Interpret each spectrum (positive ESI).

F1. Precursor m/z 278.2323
56.9652  21
58.0656  47 [C3H8N+]
60.0812  43 [C3H10N+]
67.0545  31 [C5H7+]
69.0701  32 [C5H9+]
70.0653  40 [C4H8N+]
74.0604  28 [C3H8NO+]
79.0541  27 [C6H7+]
81.0700  51 [C6H9+]
84.0808  37 [C5H10N+]
85.0284  134 [C4H5O2+]
86.0601  45 [C4H8NO+]
86.0965  46 [C5H12N+]
88.0756  52 [C4H10NO+]
91.0540  22 [C7H7+]
93.0698  23 [C7H9+]
95.0854  42 [C7H11+]
104.0703  24 [C4H10NO2+]
105.0696  40 [C8H9+]
107.0853  28 [C8H11+]
109.1010  36 [C8H13+]
119.0855  24 [C9H11+]
123.0802  21 [C8H11O+]
124.0865  24
144.1019  24 [C7H14NO2+]
149.0599  38
156.0114  24
162.1125  40 [C7H16NO3+]
166.1075  39 [C6H16NO4+]
186.1851  295 [C11H24NO+ (C3H8O3 lost)]
199.1325  88
204.0436  49
230.2112  106 [C13H28NO2+ (CH4O2 lost)]
236.9487  35
243.1587  20
278.2321  999 [precursor]
Result: Best ion formula, uncertain: C14H32NO4+. Retention time: 3.8 min.

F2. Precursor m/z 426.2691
85.0285  85 [C4H5O2+]
86.0965  40
89.0597  84 [C4H9O2+]
93.0697  35
97.1010  32
119.0856  31
120.0809  68
125.0960  47 [C8H13O+]
133.0859  44
215.1279  999 [C11H19O4+]
216.1313  45
259.1537  83
268.0491  32
286.0581  32
303.1798  40
307.1150  30
313.0851  51
331.0957  57
339.0647  62
357.0760  152
367.1367  61
391.2326  75 [C19H35O8+ (H2O + NH3 lost)]
403.1179  76
Result: C19H40NO9+; most likely C19H36O9 as [M+NH4]+. No structure assigned. A better scan would help confirm this. Retention time: 3.9 min.
Possible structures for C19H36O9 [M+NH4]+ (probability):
- O=C(O)CCCCCCCC(=O)OCCOCCOCCOCCOCCO (in silico), p=13%
- not listed, p=87%

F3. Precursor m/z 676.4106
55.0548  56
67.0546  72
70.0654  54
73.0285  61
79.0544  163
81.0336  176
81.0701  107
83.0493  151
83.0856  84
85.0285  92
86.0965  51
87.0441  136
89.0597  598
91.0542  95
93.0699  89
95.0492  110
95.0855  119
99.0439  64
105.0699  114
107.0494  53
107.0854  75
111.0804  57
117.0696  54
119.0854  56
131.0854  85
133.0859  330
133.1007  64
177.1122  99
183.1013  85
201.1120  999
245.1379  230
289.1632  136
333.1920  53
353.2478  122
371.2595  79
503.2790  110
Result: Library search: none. Tentative formulas, best first: C30H62NO15+ (score 0.39, explains 96%). By mass alone: 131.0854 C10H11+, 119.0854 C9H11+, 117.0696 C9H9+, 111.0804 C7H11O+, 107.0854 C8H11+, 107.0494 C7H7O+, 105.0699 C8H9+, 99.0439 C5H7O2+, 95.0855 C7H11+, 95.0492 C6H7O+, 93.0699 C7H9+, 91.0542 C7H7+, 89.0597 C4H9O2+, 87.0441 C4H7O2+, 86.0965 C5H12N+, 85.0285 C4H5O2+, 83.0856 C6H11+, 83.0493 C5H7O+, 81.0701 C6H9+, 81.0336 C5H5O+, 79.0544 C6H7+, 73.0285 C3H5O2+, 70.0654 C4H8N+, 67.0546 C5H7+, 55.0548 C4H7+. Retention time: 3.9 min.

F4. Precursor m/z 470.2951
70.0654  136
71.0494  188 [C4H7O+]
81.0700  170 [C6H9+]
86.0964  189
87.0442  138 [C4H7O2+]
89.0597  360 [C4H9O2+]
93.0699  147 [C7H9+]
95.0856  161 [C7H11+]
107.0855  228 [C8H11+]
109.1012  195 [C8H13+]
115.0754  173 [C6H11O2+]
119.0855  135 [C9H11+]
121.1012  140 [C9H13+]
125.0963  138 [C8H13O+]
133.0859  220
133.1010  147
143.1067  151 [C8H15O2+]
145.1011  235 [C11H13+]
147.1169  224 [C11H15+]
156.0772  138
159.1168  181 [C12H15+]
185.1326  161 [C14H17+]
211.1482  123 [C16H19+]
215.1279  999 [C11H19O4+]
253.1952  242 [C19H25+]
255.2105  418 [C19H27+]
256.2140  142
271.2055  377
272.2086  141
273.2210  440 [C19H29O+]
274.2242  130
293.2262  126
311.2362  217
379.2996  158
397.3101  181
398.3125  135
Result: C21H44NO10+; most likely C21H40O10 as [M+NH4]+. No structure assigned. A better scan would help confirm this. Retention time: 3.9 min.
Possible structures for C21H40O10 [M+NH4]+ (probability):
- O=C(O)CCCCCCCC(=O)OCCOCCOCCOCCOCCOCCO (in silico), p=17%
- not listed, p=83%

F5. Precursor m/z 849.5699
55.0548  168 [C4H7+]
67.0546  250 [C5H7+]
79.0544  679 [C6H7+]
81.0336  999 [C5H5O+]
81.0700  344 [C6H9+]
83.0492  521 [C5H7O+]
91.0542  343 [C7H7+]
93.0699  363 [C7H9+]
95.0491  436 [C6H7O+]
95.0856  289 [C7H11+]
97.0648  225 [C6H9O+]
101.0597  125 [C5H9O2+]
105.0699  374 [C8H9+]
107.0492  247 [C7H7O+]
107.0855  208 [C8H11+]
109.0648  148 [C7H9O+]
117.0698  220 [C9H9+]
119.0856  196 [C9H11+]
121.0647  138 [C8H9O+]
121.1010  185 [C9H13+]
123.0804  200 [C8H11O+]
125.0599  167 [C7H9O2+]
129.0698  160 [C10H9+]
131.0856  431 [C10H11+]
133.0648  134 [C9H9O+]
133.1012  207
143.0854  131 [C11H11+]
145.1013  192 [C11H13+]
149.0960  153 [C10H13O+]
157.1012  235 [C12H13+]
159.1168  148 [C12H15+]
169.1012  122 [C13H13+]
335.2363  190 [C24H31O+]
353.2475  990 [C24H33O2+]
371.2583  807 [C24H35O3+]
389.2686  242 [C24H37O4+]
Result: Best ion formula, uncertain: C48H81O12+. Retention time: 4.0 min.

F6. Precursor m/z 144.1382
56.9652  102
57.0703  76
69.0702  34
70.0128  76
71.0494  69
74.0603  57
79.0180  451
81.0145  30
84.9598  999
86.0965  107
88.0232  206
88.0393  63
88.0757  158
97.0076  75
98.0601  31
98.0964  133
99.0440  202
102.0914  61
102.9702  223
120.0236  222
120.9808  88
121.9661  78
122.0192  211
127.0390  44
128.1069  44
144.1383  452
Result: C8H18NO+; most likely C8H17NO as [M+H]+. No structure assigned. Some main peaks are unassigned, so the spectrum may be mixed. Retention time: 4.0 min.

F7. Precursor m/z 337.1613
55.0547  31
59.0496  129 [C3H7O+]
67.0545  44 [C5H7+]
69.0702  69 [C5H9+]
79.0544  87 [C6H7+]
81.0700  83 [C6H9+]
83.0492  77 [C5H7O+]
86.0965  38
87.0441  52 [C4H7O2+]
93.0699  193 [C7H9+]
95.0855  267 [C7H11+]
107.0855  73 [C8H11+]
109.1011  57 [C8H13+]
117.0912  31
121.1012  162 [C9H13+]
135.1166  59 [C10H15+]
139.1117  129 [C9H15O+]
158.0125  37
159.1171  48 [C12H15+]
165.1273  57 [C11H17O+]
173.1288  31
177.1273  119 [C12H17O+]
195.1379  999 [C12H19O2+]
196.1413  58
199.1328  43 [C11H19O3+]
200.0227  31
217.1199  37
277.1405  480 [C14H22NaO4+ (C2H4O2 lost)]
278.1447  33
337.1620  458 [precursor]
Result: C16H26NaO6+; most likely C16H26O6 as [M+Na]+. No structure assigned. Retention time: 4.0 min.

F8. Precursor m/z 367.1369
59.0496  56 [C3H7O+]
67.0544  64 [C5H7+]
70.0653  46
73.0286  68 [C3H5O2+]
81.0701  93 [C6H9+]
84.0444  36
84.0808  51
85.0286  54 [C4H5O2+]
86.0963  56
89.0600  43 [C4H9O2+]
93.0698  62 [C7H9+]
95.0857  86 [C7H11+]
105.0699  42 [C8H9+]
107.0858  57 [C8H11+]
109.1013  91 [C8H13+]
119.0856  74 [C9H11+]
120.0808  45
121.1012  56 [C9H13+]
126.0219  55
126.0550  73
137.0598  37
138.0550  273
139.0578  40
158.0126  79
165.0912  37
168.0659  74
176.0225  37
183.1017  40 [C10H15O3+]
199.1328  999 [C11H19O3+]
200.0235  89
200.1362  208
204.0866  51
243.1578  42
307.1150  199 [C14H20NaO6+ (C2H4O2 lost)]
330.1726  40
367.1356  791 [precursor]
Result: C16H24NaO8+; most likely C16H24O8 as [M+Na]+. No structure assigned. Retention time: 4.0 min.

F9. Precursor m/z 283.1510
55.0547  30 [C4H7+]
56.9651  29
57.0703  40 [C4H9+]
67.0545  73 [C5H7+]
69.0702  45 [C5H9+]
71.0494  89 [C4H7O+]
71.0858  21 [C5H11+]
81.0700  159 [C6H9+]
83.0103  18
83.0857  41 [C6H11+]
84.0809  19
85.0285  66 [C4H5O2+]
85.0649  160 [C5H9O+]
85.1011  20 [C6H13+]
86.0967  20
89.0597  446 [C4H9O2+]
93.0698  31 [C7H9+]
95.0854  59 [C7H11+]
97.1013  28 [C7H13+]
105.0699  17
107.0855  36 [C8H11+]
109.1012  31 [C8H13+]
110.0713  19
119.0855  18 [C9H11+]
120.0808  44
121.1013  35 [C9H13+]
123.1168  82 [C9H15+]
133.0860  171
135.1169  30 [C10H15+]
141.1273  244 [C9H17O+]
163.1098  32 [C9H16NaO+]
177.1124  34 [C8H17O4+]
222.1181  21
223.1309  130 [C11H20NaO3+ (C2H4O2 lost)]
262.1506  20
283.1509  999 [precursor]
Result: Best ion formula, uncertain: C13H24NaO5+. Retention time: 4.1 min.

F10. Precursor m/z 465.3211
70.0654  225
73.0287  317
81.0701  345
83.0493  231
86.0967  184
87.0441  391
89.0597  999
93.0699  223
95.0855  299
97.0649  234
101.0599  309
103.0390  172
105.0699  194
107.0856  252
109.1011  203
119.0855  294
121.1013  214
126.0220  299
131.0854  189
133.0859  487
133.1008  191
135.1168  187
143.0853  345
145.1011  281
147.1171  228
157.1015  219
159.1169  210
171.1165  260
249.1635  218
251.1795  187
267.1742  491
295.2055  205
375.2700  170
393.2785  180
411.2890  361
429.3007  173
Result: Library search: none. No confident formula. Mass differences fit 2 H2O to 429.3007, 3 H2O to 411.2890. By mass alone: 171.1165 C13H15+, 159.1169 C12H15+, 157.1015 C12H13+, 147.1171 C11H15+, 145.1011 C11H13+, 143.0853 C11H11+, 135.1168 C10H15+, 131.0854 C10H11+, 121.1013 C9H13+, 119.0855 C9H11+, 109.1011 C8H13+, 107.0856 C8H11+, 105.0699 C8H9+, 103.0390 C4H7O3+, 101.0599 C5H9O2+, 97.0649 C6H9O+, 95.0855 C7H11+, 93.0699 C7H9+, 89.0597 C4H9O2+, 87.0441 C4H7O2+, 86.0967 C5H12N+, 83.0493 C5H7O+, 81.0701 C6H9+, 73.0287 C3H5O2+, 70.0654 C4H8N+. Retention time: 4.1 min.

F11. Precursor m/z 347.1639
60.0448  55 [C2H6NO+]
70.0654  40 [C4H8N+]
72.0810  43 [C4H10N+]
79.0545  30
81.0701  47 [C6H9+]
84.0445  33
85.0286  54 [C4H5O2+]
86.0966  128 [C5H12N+]
91.0542  35
93.0699  72 [C7H9+]
95.0854  42 [C7H11+]
105.0699  33
107.0855  65 [C8H11+]
109.1013  37
114.0372  999 [C5H8NS+]
121.1012  58 [C9H13+]
131.0855  88 [C10H11+]
140.1066  32
149.0961  191 [C10H13O+]
150.0995  33
151.1120  45 [C10H15O+]
158.0125  63 [C2H8NO5S+]
170.0634  182 [C8H12NOS+]
188.0737  31
200.0231  56
209.1174  111 [C12H17O3+]
227.1213  236 [C11H19N2OS+]
269.1378  38
273.1263  249 [C12H21N2O3S+ (C3H6O2 lost)]
329.1514  69 [C15H25N2O4S+ (H2O lost)]
347.1610  83 [precursor]
Result: Best ion formula, uncertain: C15H27N2O5S+. A better scan would help confirm this. Retention time: 4.1 min.

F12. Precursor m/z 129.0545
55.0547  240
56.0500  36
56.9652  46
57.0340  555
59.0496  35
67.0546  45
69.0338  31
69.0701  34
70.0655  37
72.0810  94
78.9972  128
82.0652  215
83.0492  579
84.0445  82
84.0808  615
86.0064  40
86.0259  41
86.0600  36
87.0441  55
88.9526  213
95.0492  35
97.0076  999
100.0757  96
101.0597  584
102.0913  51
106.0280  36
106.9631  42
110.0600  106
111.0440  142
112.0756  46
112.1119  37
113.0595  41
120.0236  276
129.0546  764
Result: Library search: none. No confident formula. Mass differences fit H2O to 111.0440, CO to 101.0597, CH2O2 to 83.0492, C2H2O3 to 55.0547. By mass alone: 111.0440 C6H7O2+, 101.0597 C5H9O2+, 87.0441 C4H7O2+, 84.0445 C4H6NO+, 83.0492 C5H7O+, 57.0340 C3H5O+, 55.0547 C4H7+. Retention time: 4.1 min.

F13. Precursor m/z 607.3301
70.0655  36
71.0495  25 [C4H7O+]
73.0286  105 [C3H5O2+]
73.0651  65 [C4H9O+]
79.0543  27 [C6H7+]
80.0544  41
81.0700  38 [C6H9+]
83.0494  26 [C5H7O+]
85.0283  25 [C4H5O2+]
86.0964  36
87.0441  137 [C4H7O2+]
89.0597  593 [C4H9O2+]
90.0631  32
91.0542  25 [C7H7+]
93.0698  24
95.0855  31 [C7H11+]
102.0674  51
107.0854  27 [C8H11+]
117.0910  29 [C6H13O2+]
121.1011  24 [C9H13+]
124.0804  22
133.0859  309
134.0891  25
144.0769  37
166.0893  35
175.0960  24 [C8H15O4+]
177.1120  118 [C8H17O4+]
180.1015  24
188.1032  30
221.1374  24
283.1745  26 [C12H27O7+]
325.0782  29
385.0980  24
419.2245  23
447.3477  32
607.3298  999 [precursor]
Result: Best ion formula, uncertain: C29H51O13+. A better scan would help confirm this. Retention time: 4.1 min.
Possible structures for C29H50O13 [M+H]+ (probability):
- O=Cc1ccc(OCCOCCOCCOCCOCCOCCOCCOCCOCCOCCOCCO)cc1, p=15%
- not listed, p=85%

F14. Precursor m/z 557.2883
60.0812  348 [C3H10N+]
67.0545  80 [C5H7+]
79.0544  131 [C6H7+]
81.0700  101 [C6H9+]
85.0285  999 [C4H5O2+]
89.0597  71
91.0542  148 [C7H7+]
93.0699  151 [C7H9+]
95.0855  74 [C7H11+]
97.0649  52 [C6H9O+]
105.0699  139 [C8H9+]
107.0855  88 [C8H11+]
117.0699  100 [C9H9+]
119.0855  153 [C9H11+]
121.1013  55 [C9H13+]
126.0219  605 [C2H8NO3S+]
129.0699  74 [C10H9+]
131.0855  142 [C10H11+]
133.1012  132
135.0804  57 [C9H11O+]
143.0856  90 [C11H11+]
144.1019  339 [C7H14NO2+]
145.1011  235 [C11H13+]
147.1170  56 [C11H15+]
157.1012  84 [C12H13+]
159.1169  84 [C12H15+]
161.0961  74 [C11H13O+]
162.1127  90 [C7H16NO3+]
169.1013  147 [C13H13+]
187.1118  112 [C13H15O+]
211.1481  59 [C16H19+]
271.1693  50 [C18H23O2+]
431.2907  94 [C25H39N2O4+]
432.2745  381 [C25H38NO5+]
433.2779  53
557.2897  597 [precursor]
Result: Best ion formula, uncertain: C27H45N2O8S+. Retention time: 4.1 min.
Possible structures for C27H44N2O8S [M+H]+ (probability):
- C[N+](C)(C)CC(CC(=O)[O-])OC(=O)CCCCC=CCC=CCC=CCC=CCC(=O)NCCS(=O)(=O)O (in silico), p=12%
- not listed, p=88%

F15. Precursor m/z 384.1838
67.0546  237 [C5H7+]
70.0654  198 [C4H8N+]
79.0543  122 [C6H7+]
81.0701  171 [C6H9+]
83.0856  94 [C6H11+]
85.0285  147 [C4H5O2+]
86.0966  104 [C5H12N+]
88.0394  211 [C3H6NO2+]
89.0598  97
91.0541  132 [C7H7+]
93.0699  154 [C7H9+]
95.0854  168 [C7H11+]
97.0107  157 [C5H5S+]
100.0394  92 [C4H6NO2+]
105.0699  134 [C8H9+]
107.0854  140 [C8H11+]
109.1012  185 [C8H13+]
114.0550  601 [C5H8NO2+]
116.0704  127 [C5H10NO2+]
117.0696  100 [C9H9+]
119.0855  103 [C9H11+]
123.0264  93 [C7H7S+]
126.0548  112 [C6H8NO2+]
131.0857  96 [C10H11+]
133.1009  106
138.0550  94 [C7H8NO2+]
142.0499  240 [C6H8NO3+]
145.1008  100 [C11H13+]
158.0448  117 [C6H8NO4+]
160.0605  999 [C6H10NO4+]
198.1025  225
200.1187  214 [C14H16O+•]
204.0442  125
214.0976  159
306.1514  112 [C17H24NO2S+ (C2H6O3 lost)]
320.1682  126 [C18H26NO2S+ (CH2O2 + H2O lost)]
Result: Best ion formula, uncertain: C19H30NO5S+. A better scan would help confirm this. Retention time: 4.1 min.

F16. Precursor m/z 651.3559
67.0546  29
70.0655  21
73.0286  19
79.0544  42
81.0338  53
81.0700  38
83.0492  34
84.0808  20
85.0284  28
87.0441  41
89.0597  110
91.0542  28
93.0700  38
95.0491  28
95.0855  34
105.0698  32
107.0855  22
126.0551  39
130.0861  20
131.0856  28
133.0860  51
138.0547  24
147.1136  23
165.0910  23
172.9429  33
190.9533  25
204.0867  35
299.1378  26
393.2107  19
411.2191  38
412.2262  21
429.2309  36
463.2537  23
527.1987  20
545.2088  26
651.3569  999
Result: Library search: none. No confident formula. By mass alone: 131.0856 C10H11+, 130.0861 C6H12NO2+, 126.0551 C6H8NO2+, 107.0855 C8H11+, 105.0698 C8H9+, 95.0855 C7H11+, 95.0491 C6H7O+, 93.0700 C7H9+, 91.0542 C7H7+, 89.0597 C4H9O2+, 87.0441 C4H7O2+, 85.0284 C4H5O2+, 84.0808 C5H10N+, 83.0492 C5H7O+, 81.0700 C6H9+, 81.0338 C5H5O+, 79.0544 C6H7+, 73.0286 C3H5O2+, 70.0655 C4H8N+, 67.0546 C5H7+. Retention time: 4.1 min.

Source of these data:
Sample origin: Homo sapiens
Instrument: Q Exactive
Study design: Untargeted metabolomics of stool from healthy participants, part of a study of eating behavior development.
Extract: ethanol-water (9:1)
Clinical group: healthy
Material: stool
Method: C18 RP-UHPLC, Q Exactive, positive mode
Title: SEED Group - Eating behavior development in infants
